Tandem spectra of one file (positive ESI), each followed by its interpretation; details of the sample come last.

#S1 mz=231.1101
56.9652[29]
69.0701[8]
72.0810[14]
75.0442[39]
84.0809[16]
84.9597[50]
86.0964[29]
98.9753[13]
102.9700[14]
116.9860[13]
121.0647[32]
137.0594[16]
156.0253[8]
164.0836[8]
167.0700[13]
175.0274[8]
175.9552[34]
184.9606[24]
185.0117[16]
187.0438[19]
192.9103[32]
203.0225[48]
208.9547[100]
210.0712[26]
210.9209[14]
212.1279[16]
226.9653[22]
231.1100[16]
Tentative composition C11H16N2NaO2+. This ion alone may not settle the call. Some main peaks are unassigned, so the spectrum may be mixed. RT = 2.8 min

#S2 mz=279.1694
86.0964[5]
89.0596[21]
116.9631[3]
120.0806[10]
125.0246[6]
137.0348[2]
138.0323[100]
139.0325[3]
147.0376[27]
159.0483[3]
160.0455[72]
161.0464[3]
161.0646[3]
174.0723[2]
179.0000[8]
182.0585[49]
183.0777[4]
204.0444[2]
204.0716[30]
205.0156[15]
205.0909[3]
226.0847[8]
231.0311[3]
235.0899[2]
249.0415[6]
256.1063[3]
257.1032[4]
Ion formula C15H23N2O3+; adduct and structure open. This scan alone may not settle the call. Some main peaks are unassigned, so the spectrum may be mixed. RT = 2.8 min

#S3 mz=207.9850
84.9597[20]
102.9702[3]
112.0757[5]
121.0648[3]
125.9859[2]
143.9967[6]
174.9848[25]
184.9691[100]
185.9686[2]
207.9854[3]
Likely inorganic or metal-containing ion. RT = 2.8 min

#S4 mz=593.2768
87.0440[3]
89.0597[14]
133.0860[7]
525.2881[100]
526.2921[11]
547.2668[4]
By mass alone: 89.0597 C4H9O2+. Tentative formulas, best first: C31H45O9S+, score 0.20. RT = 2.8 min

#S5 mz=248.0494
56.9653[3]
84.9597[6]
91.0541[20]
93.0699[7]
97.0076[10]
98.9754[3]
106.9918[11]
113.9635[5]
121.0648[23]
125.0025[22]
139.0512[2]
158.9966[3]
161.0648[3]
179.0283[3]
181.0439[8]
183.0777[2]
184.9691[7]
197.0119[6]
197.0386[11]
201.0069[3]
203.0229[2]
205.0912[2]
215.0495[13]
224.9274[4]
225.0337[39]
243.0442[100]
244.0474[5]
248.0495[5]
By mass alone: 121.0648 C8H9O+, 93.0699 C7H9+, 91.0541 C7H7+. RT = 2.8 min

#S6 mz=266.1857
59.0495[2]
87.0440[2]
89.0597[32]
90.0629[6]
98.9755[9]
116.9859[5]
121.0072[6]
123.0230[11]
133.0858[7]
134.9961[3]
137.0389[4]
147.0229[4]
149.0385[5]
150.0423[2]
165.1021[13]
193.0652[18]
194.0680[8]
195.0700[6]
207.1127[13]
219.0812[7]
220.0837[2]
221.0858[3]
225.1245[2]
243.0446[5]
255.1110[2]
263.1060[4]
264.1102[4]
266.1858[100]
Mass differences fit C3H9N to 207.1127. By mass alone: 165.1021 C9H13N2O+, 89.0597 C4H9O2+, 87.0440 C4H7O2+, 59.0495 C3H7O+. RT = 2.8 min

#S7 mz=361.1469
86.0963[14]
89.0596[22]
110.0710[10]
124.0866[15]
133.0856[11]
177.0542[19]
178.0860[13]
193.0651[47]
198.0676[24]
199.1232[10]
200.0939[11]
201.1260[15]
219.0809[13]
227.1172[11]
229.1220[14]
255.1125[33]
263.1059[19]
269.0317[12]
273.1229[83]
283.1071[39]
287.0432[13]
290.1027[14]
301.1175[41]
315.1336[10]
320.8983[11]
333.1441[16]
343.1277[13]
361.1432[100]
By mass alone: 124.0866 C6H10N3+, 110.0710 C5H8N3+, 89.0596 C4H9O2+, 86.0963 C5H12N+. RT = 2.8 min

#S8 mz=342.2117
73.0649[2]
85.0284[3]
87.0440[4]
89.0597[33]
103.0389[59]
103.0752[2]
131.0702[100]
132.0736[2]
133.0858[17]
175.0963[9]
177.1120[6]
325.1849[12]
Tentatively CCOC(=O)COCCOCCOCCOCCOCCO (C14H28O8, [M+NH4]+). Likely class: Carboxylic acids and derivatives. RT = 2.8 min.
Peak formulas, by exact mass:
  325.1849 = C14H29O8+ (loss of NH3)
  177.1120 = C8H17O4+ (loss of C6H15NO4)
  175.0963 = C8H15O4+ (loss of C6H17NO4)
  131.0702 = C6H11O3+
  103.0389 = C4H7O3+
  89.0597 = C4H9O2+
  87.0440 = C4H7O2+
Chance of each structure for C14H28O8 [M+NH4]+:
  CCOC(=O)COCCOCCOCCOCCOCCO, p=63%
  not listed, p=37%

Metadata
Organism or sample type: Homo sapiens
Instrument: Q Exactive
Study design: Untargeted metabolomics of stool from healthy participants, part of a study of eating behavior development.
Sample metadata: clinical group: healthy; extract: ethanol-water (9:1); material: stool; method: C18 RP-UHPLC, Q Exactive, positive mode
Project: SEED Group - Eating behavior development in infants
